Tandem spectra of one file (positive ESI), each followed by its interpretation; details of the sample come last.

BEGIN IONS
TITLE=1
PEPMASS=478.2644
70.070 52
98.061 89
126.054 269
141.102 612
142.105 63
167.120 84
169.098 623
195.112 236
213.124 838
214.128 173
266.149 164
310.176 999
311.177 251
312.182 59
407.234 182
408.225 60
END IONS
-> [M+H]+ of C23H35N5O6; probably CC(N)C(=O)N1CCCC1C(=O)N1CCCC1C(=O)N1CCCC1C(=O)N1CCCC1C(=O)O or a near isomer. Class: Polypeptides. Observed at 41 s.
Assigned peaks: 98.061: C5H8NO+; 126.054: C4H6N4O+•; 141.102: C7H13N2O+; 169.098: C8H13N2O2+; 195.112: C8H13N5O+•; 213.124: C10H17N2O3+; 310.176: C15H24N3O4+; 407.234: C23H29N5O2+•; 408.225: C19H30N5O5+ (C4H6O lost)
Structure candidates for C23H35N5O6 [M+H]+, most likely first: CC(N)C(=O)N1CCCC1C(=O)N1CCCC1C(=O)N1CCCC1C(=O)N1CCCC1C(=O)O: 0.74; not listed: 0.26

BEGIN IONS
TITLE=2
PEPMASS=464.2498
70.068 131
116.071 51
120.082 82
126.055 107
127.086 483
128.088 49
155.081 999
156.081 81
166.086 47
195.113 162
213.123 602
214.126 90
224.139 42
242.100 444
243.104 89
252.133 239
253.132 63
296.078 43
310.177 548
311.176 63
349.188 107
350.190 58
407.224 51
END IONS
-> [M+H]+ of C22H33N5O6; probably NCC(=O)N1CCCC1C(=O)N1CCCC1C(=O)N1CCCC1C(=O)N1CCCC1C(=O)O or a near isomer. Class: Polypeptides. Observed at 33 s.
Assigned peaks: 116.071: C5H10NO2+; 120.082: C8H10N+; 126.055: C6H8NO2+; 127.086: C6H11N2O+; 155.081: C7H11N2O2+; 156.081: C11H10N+; 166.086: C9H12NO2+; 195.113: C10H15N2O2+; 213.123: C8H15N5O2+•; 310.177: C15H24N3O4+; 311.176: C19H23N2O2+; 349.188: C17H25N4O4+
Structure candidates for C22H33N5O6 [M+H]+, most likely first: NCC(=O)N1CCCC1C(=O)N1CCCC1C(=O)N1CCCC1C(=O)N1CCCC1C(=O)O: 0.72; not listed: 0.28

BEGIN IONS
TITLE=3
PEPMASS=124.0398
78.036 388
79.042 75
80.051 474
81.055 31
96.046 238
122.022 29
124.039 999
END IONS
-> The ion is C6H6NO2+. A better scan would help confirm this. Observed at 20 s.

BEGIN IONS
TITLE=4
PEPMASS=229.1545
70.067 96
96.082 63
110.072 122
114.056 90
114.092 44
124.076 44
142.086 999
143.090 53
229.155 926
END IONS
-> [M]+ of C11H21N2O3; best candidate, uncertain: Tmap, CC(C(=O)N1CCCC1C(=O)[O-])[N+](C)(C)C. Observed at 23 s.
Assigned peaks: 96.082: C6H10N+; 114.056: C5H8NO2+; 114.092: C6H12NO+; 124.076: C7H10NO+; 142.086: C7H12NO2+ (C4H9NO lost); 229.155: precursor
Structure candidates, most likely first: Tmap, CC(C(=O)N1CCCC1C(=O)[O-])[N+](C)(C)C as [M]+: 0.68; C[N+](C)(C)CCC(=O)N1CCCC1C(=O)O as [M]+ (in silico): 0.03; not listed: 0.29

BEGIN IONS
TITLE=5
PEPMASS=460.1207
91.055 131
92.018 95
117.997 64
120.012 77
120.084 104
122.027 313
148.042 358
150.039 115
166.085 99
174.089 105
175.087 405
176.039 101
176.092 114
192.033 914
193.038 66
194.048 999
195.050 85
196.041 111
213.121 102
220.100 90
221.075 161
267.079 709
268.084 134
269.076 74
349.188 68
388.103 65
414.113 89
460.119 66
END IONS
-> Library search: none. No formula scored well. Low-mass fragments fit 91.055 C7H7+. Observed at 180 s.

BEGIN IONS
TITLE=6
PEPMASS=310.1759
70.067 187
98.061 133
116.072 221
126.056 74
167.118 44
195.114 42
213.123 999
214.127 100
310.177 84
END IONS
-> [M+H]+ of C15H23N3O4; probably Pro-Pro-Pro, O=C(O)C1CCCN1C(=O)C1CCCN1C(=O)C1CCCN1 or a near isomer. Class: Polypeptides. Observed at 26 s.
Assigned peaks: 98.061: C5H8NO+; 116.072: C5H10NO2+; 126.056: C6H8NO2+; 167.118: C9H15N2O+; 195.114: C10H15N2O2+; 213.123: C10H17N2O3+ (C5H7NO lost); 310.177: precursor
Structure candidates for C15H23N3O4 [M+H]+, most likely first: Pro-Pro-Pro, O=C(O)C1CCCN1C(=O)C1CCCN1C(=O)C1CCCN1: 0.77; not listed: 0.23

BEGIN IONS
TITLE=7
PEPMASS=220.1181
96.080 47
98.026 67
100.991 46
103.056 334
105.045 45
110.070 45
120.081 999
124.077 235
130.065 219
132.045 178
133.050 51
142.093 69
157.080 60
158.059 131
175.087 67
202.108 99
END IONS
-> Likely pantothenic acid, CC(C)(CO)C(O)C(=O)NCCC(=O)O (C9H17NO5, [M+H]+). Observed at 37 s.
Assigned peaks: 120.081: C8H10N+; 124.077: C7H10NO+ (C2H8O4 lost); 130.065: C9H8N+ (H10O5 lost); 132.045: C8H6NO+ (CH12O4 lost); 202.108: C9H16NO4+ (H2O lost)
Structure candidates for C9H17NO5 [M+H]+, most likely first: pantothenic acid, CC(C)(CO)C(O)C(=O)NCCC(=O)O: 0.85; not listed: 0.15

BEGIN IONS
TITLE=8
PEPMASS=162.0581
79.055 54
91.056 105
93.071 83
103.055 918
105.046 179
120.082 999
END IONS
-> Best ion formula, uncertain: C6H12NO2S+. The call may need more than this one scan. Much of the strong signal is not assigned to this ion. Observed at 28 s.

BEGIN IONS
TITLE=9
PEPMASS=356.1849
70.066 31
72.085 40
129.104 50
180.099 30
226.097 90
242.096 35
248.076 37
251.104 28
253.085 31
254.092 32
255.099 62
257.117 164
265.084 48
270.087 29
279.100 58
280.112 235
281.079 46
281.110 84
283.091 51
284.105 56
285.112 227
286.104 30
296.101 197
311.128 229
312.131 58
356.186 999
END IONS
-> Best ion formula, uncertain: C14H31NO7P+. A better scan would help confirm this. Observed at 202 s.

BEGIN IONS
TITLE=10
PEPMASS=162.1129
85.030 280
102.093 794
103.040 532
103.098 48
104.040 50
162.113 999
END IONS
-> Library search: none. No formula scored well. Neutral losses: C3H9N to 103.040, C2H4O2 to 102.093. Low-mass fragments fit 103.040 C4H7O3+. Observed at 18 s.

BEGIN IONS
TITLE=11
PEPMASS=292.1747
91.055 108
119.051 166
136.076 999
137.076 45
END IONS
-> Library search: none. Formula candidates: C13H26NO6+ (score 0.08, explains 62%). Low-mass fragments fit 136.076 C8H10NO+, 91.055 C7H7+. Commonly read as 136.076 (tyrosine immonium), though other structures fit. Observed at 127 s.

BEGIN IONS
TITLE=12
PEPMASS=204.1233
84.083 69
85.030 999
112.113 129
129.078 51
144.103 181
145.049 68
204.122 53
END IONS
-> The ion is C9H18NO4+. A better scan would help confirm this. Much of the strong signal is not assigned to this ion. Observed at 20 s.

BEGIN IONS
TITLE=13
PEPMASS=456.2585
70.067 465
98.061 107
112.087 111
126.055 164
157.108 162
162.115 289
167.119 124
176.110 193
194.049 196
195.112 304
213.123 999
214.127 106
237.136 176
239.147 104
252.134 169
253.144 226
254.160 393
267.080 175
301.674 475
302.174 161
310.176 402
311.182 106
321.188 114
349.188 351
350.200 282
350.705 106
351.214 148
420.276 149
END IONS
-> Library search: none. No formula scored well. Low-mass fragments fit 157.108 C6H13N4O+, 126.055 C6H8NO2+, 112.087 C5H10N3+, 98.061 C5H8NO+. Observed at 178 s.

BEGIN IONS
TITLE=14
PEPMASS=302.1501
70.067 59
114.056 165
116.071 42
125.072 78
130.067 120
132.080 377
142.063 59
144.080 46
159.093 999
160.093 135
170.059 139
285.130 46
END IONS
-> [M+H]+ of C16H19N3O3; a weak lead is trp-pro, NC(Cc1c[nH]c2ccccc12)C(=O)N1CCCC1C(=O)O or something close to it. The call may need more than this one scan. Observed at 195 s.
Assigned peaks: 114.056: C5H8NO2+; 116.071: C5H10NO2+; 132.080: C9H10N+; 144.080: C10H10N+; 159.093: C10H11N2+
Structure candidates for C16H19N3O3 [M+H]+, most likely first: trp-pro, NC(Cc1c[nH]c2ccccc12)C(=O)N1CCCC1C(=O)O: 0.53; not listed: 0.47

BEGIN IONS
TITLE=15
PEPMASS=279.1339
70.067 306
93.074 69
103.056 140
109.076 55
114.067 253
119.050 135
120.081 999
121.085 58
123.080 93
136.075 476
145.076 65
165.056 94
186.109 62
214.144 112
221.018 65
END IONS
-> The ion is C14H19N2O4+. A better scan would help confirm this. Observed at 32 s.

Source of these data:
Source given for the study: food fermentation metagenome
Mass spectrometer: maXis
Preparation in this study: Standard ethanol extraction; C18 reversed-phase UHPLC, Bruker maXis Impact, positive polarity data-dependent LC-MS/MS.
Extract: ethanol
Material: Salami_NFS
Food description: uncured dry salami
Method: maXis Impact, C18 RP-UHPLC, positive mode LC-MS/MS
Title: GFOP - Food - Plate4 fermented
MassIVE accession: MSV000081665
